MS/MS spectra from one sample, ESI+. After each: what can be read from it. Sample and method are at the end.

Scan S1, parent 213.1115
- very strong, > 50 %: 171.1017 [C9H15O3+]
- strong, 20–50 %: 79.0546 [C6H7+]
- medium, 5–20 %: 43.0176 [C2H3O+] / 91.0556 / 95.0090 / 95.0497 [C6H7O+] / 95.0870 / 105.0449 / 107.0855 [C8H11+] / 116.0042 / 125.0099 / 146.0072 / 172.1053 / 195.1006
-> C11H17O4+; most likely C11H16O4 as [M+H]+. No structure assigned. Confidence 0.88. Retention time: 134 s.
Ranked candidates for C11H16O4 [M+H]+: Pregaliellactone E, CCCC1=CC(CCOC(C)=O)OC1=O, p=6%; (4,5-dimethyl-7-oxo-6-oxabicyclo[3.2.1]octan-4-yl) acetate, CC(=O)OC1(C)CCC2CC1(C)OC2=O, p=4%; not listed, p=90%

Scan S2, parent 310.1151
- very strong, > 50 %: 136.0617 [C5H6N5+]
- strong, 20–50 %: 85.0284 [C4H5O2+]
- medium, 5–20 %: 115.0420 / 127.0394 [C6H7O3+] / 137.0676 / 175.0577
-> [M+H]+ of C12H15N5O5; a weak lead is CC(=O)OC1C(CO)OC(n2cnc3c(N)ncnc32)C1O or something close to it. Likely class: Purine nucleosides. Confidence 0.51. Retention time: 70 s.
Ranked candidates for C12H15N5O5 [M+H]+: CC(=O)OC1C(O)C(CO)OC1n1cnc2c(N)ncnc21, p=24%; CC(=O)OC1C(CO)OC(n2cnc3c(N)ncnc32)C1O, p=16%; not listed, p=60%

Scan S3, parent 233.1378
- very strong, > 50 %: 81.0698 [C6H9+] / 91.0541 [C7H7+] / 93.0698 [C7H9+] / 127.0392 [C6H7O3+] / 197.1164 [C11H17O3+]
- strong, 20–50 %: 79.0538 [C6H7+] / 83.0490 [C5H7O+] / 95.0856 [C7H11+] / 99.0801 [C6H11O+] / 105.0437 / 107.0853 [C8H11+] / 121.1011 [C9H13+] / 133.1007 [C10H13+] / 179.1071 [C11H15O2+]
-> C11H21O5+; most likely C11H20O5 as [M+H]+. No structure assigned. Confidence 0.90. Retention time: 156 s.

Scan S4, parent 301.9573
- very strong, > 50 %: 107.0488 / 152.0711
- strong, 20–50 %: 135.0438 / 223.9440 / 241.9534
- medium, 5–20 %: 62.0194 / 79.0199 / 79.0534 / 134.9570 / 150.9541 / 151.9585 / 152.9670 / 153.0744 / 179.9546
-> Reads as inorganic or metal-containing ion. This scan alone may not settle the call. Confidence 0.76. Retention time: 165 s.

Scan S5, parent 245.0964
- very strong, > 50 %: 181.0971 [C9H13N2O2+]
- medium, 5–20 %: 70.0653 [C4H8N+] / 125.0704 [C6H9N2O+] / 169.0976 [C8H13N2O2+] / 182.1012 / 186.9273
- weak, ≤ 5 %: 79.0220 / 171.9075 / 185.0060 / 204.9431
-> Tentative composition C10H17N2O3S+. This scan alone may not settle the call. Confidence 0.57. Retention time: 67 s.
Ranked candidates for C10H16N2O3S [M+H]+: Cyclo(L-Pro-OMet), C[S+]([O-])CCC1NC(=O)C2CCCN2C1=O, p=34%; not listed, p=66%

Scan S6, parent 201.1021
- very strong, > 50 %: 130.0648 [C9H8N+] / 201.1022 [C12H13N2O+ precursor]
- strong, 20–50 %: 159.0919 [C10H11N2+]
- medium, 5–20 %: 131.0690 / 142.0653 [C10H8N+] / 143.0712 / 158.0850
- weak, ≤ 5 %: 103.0544 / 115.0559 / 128.0501 / 132.0840
-> [M+H]+ of C12H12N2O; best candidate, uncertain: N-(quinolin-4-ylmethyl)acetamide, CC(=O)NCc1ccnc2ccccc12. Likely class: Quinolines and derivatives. Confidence 0.69. Retention time: 58 s.
Ranked candidates for C12H12N2O [M+H]+: N-(quinolin-4-ylmethyl)acetamide, CC(=O)NCc1ccnc2ccccc12, p=69%; not listed, p=31%

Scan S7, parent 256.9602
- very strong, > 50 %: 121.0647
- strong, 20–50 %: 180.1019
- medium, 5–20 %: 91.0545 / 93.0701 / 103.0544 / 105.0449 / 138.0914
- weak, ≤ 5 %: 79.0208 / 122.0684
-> No annotation. Retention time: 190 s.

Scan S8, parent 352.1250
- very strong, > 50 %: 136.0616 [C5H6N5+]
- strong, 20–50 %: 97.0283 [C5H5O2+]
- medium, 5–20 %: 137.0643 / 139.0383 [C7H7O3+] / 186.9360 / 273.9255 / 291.9351
- weak, ≤ 5 %: 79.0213 / 157.0503 / 168.9261 / 178.9227 / 203.9363 / 204.9464
-> [M+H]+ of C14H17N5O6; a weak lead is CC(=O)OCC1OC(n2cnc3c(N)ncnc32)C(O)C1OC(C)=O or something close to it. Likely class: Purine nucleosides. Confidence 0.50. Retention time: 182 s.
Ranked candidates for C14H17N5O6 [M+H]+: CC(=O)OCC1OC(n2cnc3c(N)ncnc32)C(O)C1OC(C)=O, p=6%; CC(=O)OC1C(CO)OC(n2cnc3c(N)ncnc32)C1OC(C)=O, p=5%; CC(=O)OCC1OC(n2cnc3c(N)ncnc32)C(OC(C)=O)C1O, p=4%; not listed, p=85%

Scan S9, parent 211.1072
- very strong, > 50 %: 152.0704 [C8H10NO2+]
- strong, 20–50 %: 134.0598 [C8H8NO+]
- medium, 5–20 %: 140.0704 [C7H10NO2+] / 153.0747 / 211.1066 [C10H15N2O3+ precursor]
- weak, ≤ 5 %: 105.0446 / 106.0657
-> [M+H]+ of C10H14N2O3; best candidate, uncertain: CC(=O)NCc1c(CO)cnc(C)c1O. Likely class: Pyridines and derivatives. Confidence 0.65. Retention time: 54 s.
Ranked candidates for C10H14N2O3 [M+H]+: CC(=O)NCc1c(CO)cnc(C)c1O, p=65%; CC(=O)NCc1c(C)cc(C)n(O)c1=O, p=4%; CC(=O)OCc1cnc(C)c(O)c1CN, p=4%; not listed, p=27%

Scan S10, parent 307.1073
- very strong, > 50 %: 136.0615 / 158.0596 [C10H8NO+] / 159.0672 [C10H9NO+•]
- strong, 20–50 %: 130.0644 [C9H8N+]
- medium, 5–20 %: 160.0729
-> Tentative composition C18H15N2O3+. Confidence 0.78. Retention time: 148 s.

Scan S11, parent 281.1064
- very strong, > 50 %: 123.0787 [C6H9N3+•] / 281.1062 [C12H17N4O2S+ precursor]
- medium, 5–20 %: 81.0446 [C4H5N2+] / 82.0529 / 122.0709 [C6H8N3+] / 164.0928 / 165.0754
- weak, ≤ 5 %: 95.0635
-> [M+H]+ of C12H16N4O2S; best candidate, uncertain: Cc1ncc(Cn2c(C)c(CCO)sc2=O)c(N)n1. Confidence 0.66. Retention time: 84 s.
Ranked candidates for C12H16N4O2S [M+H]+: Cc1ncc(Cn2c(C)c(CCO)sc2=O)c(N)n1, p=66%; not listed, p=34%

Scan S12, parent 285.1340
- very strong, > 50 %: 110.0709 [C5H8N3+] / 285.1345 [C15H17N4O2+ precursor]
- strong, 20–50 %: 120.0802 [C8H10N+]
- medium, 5–20 %: 81.0434 / 82.0523 / 83.0600 [C4H7N2+] / 93.0451 [C5H5N2+] / 103.0546 [C8H7+] / 166.0613 [C7H8N3O2+] / 212.1187 [C13H14N3+] / 257.1384
- weak, ≤ 5 %: 111.0756 / 121.0842 / 130.0688
-> [M+H]+ of C15H16N4O2; probably CYCLO(-HIS-PHE), O=C1NC(Cc2cnc[nH]2)C(=O)NC1Cc1ccccc1 or a near isomer. Likely class: Carboxylic acids and derivatives. Confidence 0.70. Retention time: 133 s.
Ranked candidates: CYCLO(-HIS-PHE), O=C1NC(Cc2cnc[nH]2)C(=O)NC1Cc1ccccc1 as [M+H]+, p=70%; Phe-his, NC(Cc1ccccc1)C(=O)NC(Cc1cnc[nH]1)C(=O)O as [M+H-H2O]+, p=9%; not listed, p=21%

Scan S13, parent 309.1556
- very strong, > 50 %: 309.1553 [C14H21N4O4+ precursor]
- strong, 20–50 %: 81.0443 [C4H5N2+]
- medium, 5–20 %: 122.0708 [C6H8N3+] / 123.0789 [C6H9N3+•] / 165.1129 / 279.1451 [C13H19N4O3+]
- weak, ≤ 5 %: 124.0874 [C6H10N3+] / 148.0880 [C10H12O+•] / 149.0828 [C7H9N4+] / 162.0696
-> Tentative composition C14H21N4O4+. Confidence 0.61. Retention time: 118 s.

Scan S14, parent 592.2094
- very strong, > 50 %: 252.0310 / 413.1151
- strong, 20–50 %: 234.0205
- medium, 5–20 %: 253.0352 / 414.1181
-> No annotation. Retention time: 192 s.

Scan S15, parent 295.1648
- very strong, > 50 %: 295.1643 [C15H23N2O4+ precursor]
- strong, 20–50 %: 161.1070 [C10H13N2+]
- medium, 5–20 %: 120.0807 [C8H10N+]
- weak, ≤ 5 %: 93.0684 / 121.0637 / 145.0765 [C9H9N2+] / 146.0835 / 159.0907 [C10H11N2+] / 160.0973 / 162.1098 / 252.0309
-> Tentative composition C15H23N2O4+. Confidence 0.57. Retention time: 194 s.

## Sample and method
Source: Streptomyces coelicolor
Mass spectrometer: ESI-qQTOF Impact II
Genotype: host without cluster
Method: positive mode LC-MS/MS
Strain: M1146
Extract: ethyl acetate crude extract
Medium: A1 medium
Title: Streptomyces sp. BRA-346 HeterologousExpression
